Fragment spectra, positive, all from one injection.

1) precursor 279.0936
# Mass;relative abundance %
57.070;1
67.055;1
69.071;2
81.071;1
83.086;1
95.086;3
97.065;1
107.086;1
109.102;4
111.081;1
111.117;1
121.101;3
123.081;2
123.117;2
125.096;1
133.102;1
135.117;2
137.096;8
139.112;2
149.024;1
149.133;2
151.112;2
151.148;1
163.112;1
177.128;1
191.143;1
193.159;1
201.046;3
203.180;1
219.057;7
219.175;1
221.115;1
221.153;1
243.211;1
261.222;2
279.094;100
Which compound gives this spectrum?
Best ion formula, uncertain: C18H16OP+. This spectrum alone may not be enough to confirm it. The spectrum may be mixed. RT = 1.6 min

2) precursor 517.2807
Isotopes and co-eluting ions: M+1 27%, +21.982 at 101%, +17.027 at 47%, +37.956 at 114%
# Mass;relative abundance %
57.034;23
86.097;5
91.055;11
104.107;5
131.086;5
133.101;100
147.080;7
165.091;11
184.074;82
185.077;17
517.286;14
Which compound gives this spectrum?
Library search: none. No confident formula. Fragments with one fitting formula: 133.101 C10H13+, 104.107 C5H14NO+, 91.055 C7H7+, 57.034 C3H5O+. RT = 1.9 min

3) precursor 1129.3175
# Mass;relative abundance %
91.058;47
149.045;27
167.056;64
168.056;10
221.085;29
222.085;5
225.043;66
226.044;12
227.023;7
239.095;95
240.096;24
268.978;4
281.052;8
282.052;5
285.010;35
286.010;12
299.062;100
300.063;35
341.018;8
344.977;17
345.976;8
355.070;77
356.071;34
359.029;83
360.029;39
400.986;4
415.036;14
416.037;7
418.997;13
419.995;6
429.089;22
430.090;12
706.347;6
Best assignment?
Likely siloxane background ion. Confidence 0.95. RT = 1.9 min

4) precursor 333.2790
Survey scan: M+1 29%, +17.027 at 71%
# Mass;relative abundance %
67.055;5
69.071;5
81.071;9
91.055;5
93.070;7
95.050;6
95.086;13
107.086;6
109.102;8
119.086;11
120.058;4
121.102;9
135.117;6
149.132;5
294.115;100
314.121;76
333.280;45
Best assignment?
Ion formula C22H37O2+; adduct and structure open. Much of the strong signal is not assigned to this ion. RT = 1.9 min

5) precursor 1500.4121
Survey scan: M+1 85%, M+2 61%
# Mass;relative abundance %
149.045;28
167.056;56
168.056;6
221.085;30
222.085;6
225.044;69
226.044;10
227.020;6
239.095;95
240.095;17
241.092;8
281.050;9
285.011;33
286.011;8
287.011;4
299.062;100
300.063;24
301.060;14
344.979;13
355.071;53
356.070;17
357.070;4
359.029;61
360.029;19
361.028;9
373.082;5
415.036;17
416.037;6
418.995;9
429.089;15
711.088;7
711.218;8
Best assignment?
Likely siloxane background ion. Confidence 0.95. RT = 2.1 min

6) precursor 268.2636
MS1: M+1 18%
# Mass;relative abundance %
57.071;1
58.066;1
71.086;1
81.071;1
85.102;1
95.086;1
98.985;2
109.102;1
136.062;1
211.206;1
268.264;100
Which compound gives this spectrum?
Ion formula C17H34NO+; adduct and structure open. Confidence 0.93. RT = 2.3 min.
Peak assignments: m/z 57.071 C4H9+; m/z 58.066 C3H8N+; m/z 71.086 C5H11+; m/z 81.071 C6H9+; m/z 85.102 C6H13+; m/z 95.086 C7H11+; m/z 109.102 C8H13+; m/z 211.206 C14H27O+; m/z 268.264 precursor

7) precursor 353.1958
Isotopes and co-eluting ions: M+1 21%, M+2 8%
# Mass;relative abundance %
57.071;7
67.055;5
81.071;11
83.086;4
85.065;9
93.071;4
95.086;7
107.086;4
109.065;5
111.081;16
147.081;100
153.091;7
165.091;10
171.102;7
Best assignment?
C19H29O6+; most likely C19H28O6 as [M+H]+. No structure assigned. Confidence 0.75. RT = 2.3 min.
Peak assignments: m/z 57.071 C4H9+; m/z 67.055 C5H7+; m/z 81.071 C6H9+; m/z 83.086 C6H11+; m/z 85.065 C5H9O+; m/z 93.071 C7H9+; m/z 95.086 C7H11+; m/z 107.086 C8H11+; m/z 109.065 C7H9O+; m/z 111.081 C7H11O+; m/z 147.081 C10H11O+; m/z 153.091 C9H13O2+; m/z 165.091 C10H13O2+; m/z 171.102 C9H15O3+

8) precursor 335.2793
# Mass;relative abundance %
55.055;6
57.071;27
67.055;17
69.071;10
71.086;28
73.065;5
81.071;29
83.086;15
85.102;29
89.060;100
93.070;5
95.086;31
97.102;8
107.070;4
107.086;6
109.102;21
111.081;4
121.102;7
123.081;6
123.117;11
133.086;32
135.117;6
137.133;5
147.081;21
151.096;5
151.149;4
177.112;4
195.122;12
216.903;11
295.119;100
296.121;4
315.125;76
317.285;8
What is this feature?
C18H39O5+; most likely C18H38O5 as [M+H]+. No structure assigned. Likely class: Organooxygen compounds. Confidence 0.94. The spectrum may be mixed. RT = 2.4 min.
Peak assignments: m/z 55.055 C4H7+; m/z 57.071 C4H9+; m/z 67.055 C5H7+; m/z 69.071 C5H9+; m/z 71.086 C5H11+; m/z 73.065 C4H9O+; m/z 81.071 C6H9+; m/z 83.086 C6H11+; m/z 85.102 C6H13+; m/z 93.070 C7H9+; m/z 95.086 C7H11+; m/z 97.102 C7H13+; m/z 107.070 C4H11O3+; m/z 107.086 C8H11+; m/z 109.102 C8H13+; m/z 111.081 C7H11O+; m/z 121.102 C9H13+; m/z 123.081 C8H11O+; m/z 123.117 C9H15+; m/z 135.117 C10H15+; m/z 137.133 C10H17+; m/z 151.096 C6H15O4+; m/z 151.149 C11H19+
Possible structures for C18H38O5 [M+H]+ (probability): 2-[2-[2-(2-decoxyethoxy)ethoxy]ethoxy]ethanol, CCCCCCCCCCOCCOCCOCCOCCO, p=41%; other, p=59%

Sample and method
Species: Danio rerio
Acquired on: Thermo Q Exactive HF-X Orbitrap
Sample: genotype: tango2 mutant; time: 4 weeks; method: reversed phase C18, positive/negative switching, lipidomics; material: muscle; chromatography: Reversed phase; ACQUITY UPLC BEH C18 (100 x 2.1mm,1.7um)
Study: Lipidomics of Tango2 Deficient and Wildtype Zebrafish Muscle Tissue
